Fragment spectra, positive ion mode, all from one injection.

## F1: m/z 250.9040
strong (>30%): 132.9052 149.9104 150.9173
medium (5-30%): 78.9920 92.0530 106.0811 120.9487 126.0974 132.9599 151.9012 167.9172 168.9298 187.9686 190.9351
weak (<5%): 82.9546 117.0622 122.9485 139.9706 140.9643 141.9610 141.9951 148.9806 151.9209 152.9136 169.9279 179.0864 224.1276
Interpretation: Likely inorganic or metal-containing ion. Confidence 0.80. It comes off at 0.2 min.

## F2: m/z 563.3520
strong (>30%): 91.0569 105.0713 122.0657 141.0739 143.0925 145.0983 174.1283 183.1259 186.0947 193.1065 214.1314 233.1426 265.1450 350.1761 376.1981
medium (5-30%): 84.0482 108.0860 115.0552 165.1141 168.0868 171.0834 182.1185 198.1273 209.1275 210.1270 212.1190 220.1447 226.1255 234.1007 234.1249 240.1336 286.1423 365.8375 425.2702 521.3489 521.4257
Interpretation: By mass alone: 174.1283 C12H16N+, 145.0983 C6H13N2O2+, 115.0552 C9H7+, 105.0713 C8H9+. No confident formula. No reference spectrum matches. It comes off at 1.4 min.

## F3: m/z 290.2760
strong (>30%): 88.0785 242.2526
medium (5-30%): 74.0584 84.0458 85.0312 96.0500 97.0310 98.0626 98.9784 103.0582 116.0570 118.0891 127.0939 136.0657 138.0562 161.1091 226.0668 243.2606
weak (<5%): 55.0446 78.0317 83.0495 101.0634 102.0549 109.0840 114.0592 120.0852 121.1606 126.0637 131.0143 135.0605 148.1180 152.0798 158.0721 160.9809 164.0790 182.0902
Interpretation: No confident formula. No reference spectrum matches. It comes off at 0.9 min.

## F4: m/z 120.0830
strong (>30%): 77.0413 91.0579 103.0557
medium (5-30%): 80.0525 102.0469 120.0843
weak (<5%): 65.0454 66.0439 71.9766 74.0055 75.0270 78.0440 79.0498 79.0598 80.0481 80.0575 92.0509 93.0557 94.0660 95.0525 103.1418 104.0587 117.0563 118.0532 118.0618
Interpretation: Losses from the precursor: NH3 to 103.0557. By mass alone: 103.0557 C8H7+. No confident formula. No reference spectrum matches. It comes off at 1.1 min.

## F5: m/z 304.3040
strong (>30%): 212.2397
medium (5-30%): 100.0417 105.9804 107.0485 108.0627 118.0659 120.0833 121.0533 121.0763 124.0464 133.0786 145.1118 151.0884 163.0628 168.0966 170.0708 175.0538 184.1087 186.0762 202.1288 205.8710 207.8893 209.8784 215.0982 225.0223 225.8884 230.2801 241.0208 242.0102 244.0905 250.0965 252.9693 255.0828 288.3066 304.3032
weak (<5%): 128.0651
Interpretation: No confident formula. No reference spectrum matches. It comes off at 1.2 min.

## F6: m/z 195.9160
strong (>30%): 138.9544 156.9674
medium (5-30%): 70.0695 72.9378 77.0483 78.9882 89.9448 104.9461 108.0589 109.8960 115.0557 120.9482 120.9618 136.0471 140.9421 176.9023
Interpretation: Likely inorganic or metal-containing ion. Confidence 0.80. It comes off at 0.5 min.

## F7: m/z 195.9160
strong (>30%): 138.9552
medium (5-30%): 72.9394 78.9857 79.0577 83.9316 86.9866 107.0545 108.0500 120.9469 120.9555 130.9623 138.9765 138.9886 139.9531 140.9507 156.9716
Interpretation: Likely inorganic or metal-containing ion. Confidence 0.80. It comes off at 0.0 min.

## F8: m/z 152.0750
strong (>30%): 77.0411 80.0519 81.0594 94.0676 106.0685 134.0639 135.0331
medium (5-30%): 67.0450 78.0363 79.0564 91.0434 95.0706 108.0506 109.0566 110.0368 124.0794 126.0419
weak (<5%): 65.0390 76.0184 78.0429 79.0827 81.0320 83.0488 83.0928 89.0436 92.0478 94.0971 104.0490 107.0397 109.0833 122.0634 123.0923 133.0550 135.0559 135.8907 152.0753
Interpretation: Losses from the precursor: H2O to 134.0639, CH2O2 to 106.0685. No confident formula. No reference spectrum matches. It comes off at 0.7 min.

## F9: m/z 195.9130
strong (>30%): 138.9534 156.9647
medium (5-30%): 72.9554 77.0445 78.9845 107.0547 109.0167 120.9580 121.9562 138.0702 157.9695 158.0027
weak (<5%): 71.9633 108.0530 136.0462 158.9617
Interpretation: Likely inorganic or metal-containing ion. Confidence 0.65. It comes off at 0.1 min.

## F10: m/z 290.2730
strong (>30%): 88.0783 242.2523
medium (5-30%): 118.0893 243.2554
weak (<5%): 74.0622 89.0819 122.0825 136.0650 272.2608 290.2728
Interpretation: Tentative composition C16H36NO3+. Much of the strong signal is not assigned to this ion. It comes off at 1.0 min.

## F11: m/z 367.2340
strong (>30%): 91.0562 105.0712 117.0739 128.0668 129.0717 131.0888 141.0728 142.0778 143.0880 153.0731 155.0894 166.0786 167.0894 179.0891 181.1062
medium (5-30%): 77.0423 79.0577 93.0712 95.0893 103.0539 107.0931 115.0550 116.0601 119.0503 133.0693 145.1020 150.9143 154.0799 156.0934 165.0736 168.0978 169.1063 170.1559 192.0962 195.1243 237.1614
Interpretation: By mass alone: 170.1559 C10H20NO+, 145.1020 C11H13+, 115.0550 C9H7+, 105.0712 C8H9+, 93.0712 C7H9+. No confident formula. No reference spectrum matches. It comes off at 1.3 min.

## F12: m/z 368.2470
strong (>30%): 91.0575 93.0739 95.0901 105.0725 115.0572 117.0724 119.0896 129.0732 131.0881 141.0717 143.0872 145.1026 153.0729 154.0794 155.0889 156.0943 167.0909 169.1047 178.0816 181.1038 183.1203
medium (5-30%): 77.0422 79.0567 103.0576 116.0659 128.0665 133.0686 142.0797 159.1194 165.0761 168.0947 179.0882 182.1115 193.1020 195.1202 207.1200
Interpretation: Tentative composition C20H34NO5+. This scan alone may not settle the call. Much of the strong signal is not assigned to this ion. It comes off at 1.4 min.

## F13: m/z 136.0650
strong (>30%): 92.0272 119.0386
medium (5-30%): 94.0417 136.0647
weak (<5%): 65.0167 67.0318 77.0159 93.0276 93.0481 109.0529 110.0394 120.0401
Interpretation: Losses from the precursor: NH3 to 119.0386. Formula candidates: C4H11ClN3+ (70% of fragment height). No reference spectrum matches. It comes off at 0.8 min.

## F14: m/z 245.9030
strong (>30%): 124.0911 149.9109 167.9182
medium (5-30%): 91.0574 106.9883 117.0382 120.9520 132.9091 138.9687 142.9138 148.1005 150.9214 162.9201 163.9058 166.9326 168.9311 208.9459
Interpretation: Likely inorganic or metal-containing ion. This scan alone may not settle the call. Confidence 0.78. It comes off at 0.5 min.

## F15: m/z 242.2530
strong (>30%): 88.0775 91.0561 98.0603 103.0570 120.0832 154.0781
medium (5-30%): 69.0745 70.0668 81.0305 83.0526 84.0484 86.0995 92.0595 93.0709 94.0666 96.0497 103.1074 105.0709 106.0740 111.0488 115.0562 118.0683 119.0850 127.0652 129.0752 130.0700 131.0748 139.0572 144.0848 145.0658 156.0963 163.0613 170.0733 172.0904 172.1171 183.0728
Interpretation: No confident formula. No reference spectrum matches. It comes off at 1.0 min.

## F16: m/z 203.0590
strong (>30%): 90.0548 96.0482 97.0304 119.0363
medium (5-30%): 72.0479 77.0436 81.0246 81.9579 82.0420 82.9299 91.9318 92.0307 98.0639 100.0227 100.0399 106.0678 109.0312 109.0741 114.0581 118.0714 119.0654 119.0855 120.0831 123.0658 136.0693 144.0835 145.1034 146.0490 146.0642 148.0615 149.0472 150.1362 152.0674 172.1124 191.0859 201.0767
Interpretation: By mass alone: 100.0399 C4H6NO2+. No confident formula. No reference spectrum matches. It comes off at 0.8 min.

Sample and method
Species: Bacillus velezensis and Gaeumannomyces graminis
Instrument: Xevo G2 Q-Tof
Preparation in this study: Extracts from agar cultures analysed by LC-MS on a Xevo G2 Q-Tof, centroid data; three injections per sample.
Sample metadata: treatment: co-culture with G. graminis; setting: co-culture zone, B. velezensis side
Project: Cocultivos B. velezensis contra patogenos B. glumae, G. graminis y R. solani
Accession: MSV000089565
